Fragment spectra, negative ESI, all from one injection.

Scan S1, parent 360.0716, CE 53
78.959 999 O3P-
91.993 101
92.026 106 C4H2N3-
107.037 293
110.987 51
134.049 518
176.997 67
360.073 170 C11H15N5O7P- precursor
Best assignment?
[M-H]- of C11H16N5O7P; best candidate, uncertain: COP(=O)(O)OCC1OC(n2cnc3c(N)ncnc32)C(O)C1O. Eluted at 10.2 min.
Possible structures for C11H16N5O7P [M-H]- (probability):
  COP(=O)(O)OCC1OC(n2cnc3c(N)ncnc32)C(O)C1O, p=0.68
  COP(=O)(O)OC1C(CO)OC(n2cnc3c(N)ncnc32)C1O, p=0.07
  2'-O-methyladenosine 5'-monophosphate, COC1C(O)C(COP(=O)(O)O)OC1n1cnc2c(N)ncnc21, p=0.03
  something else, p=0.22

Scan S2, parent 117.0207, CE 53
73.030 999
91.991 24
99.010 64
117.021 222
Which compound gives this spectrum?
Best ion formula, uncertain: C5HN4-. Another ion of the same compound would help confirm this. Eluted at 10.2 min.

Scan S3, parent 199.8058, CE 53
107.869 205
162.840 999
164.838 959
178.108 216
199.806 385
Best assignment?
Reads as inorganic or metal-containing ion. Eluted at 10.3 min.

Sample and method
Acquired on: Thermo Q Exactive Orbitrap
Sample metadata: run type: pooled QC; material: Duodenum; chromatography: HILIC; Merck SeQuant ZIC-HILIC (150 x 2.1 mm, 5 µm); sample source: Quality Control; treatment group: Quality Control
Project: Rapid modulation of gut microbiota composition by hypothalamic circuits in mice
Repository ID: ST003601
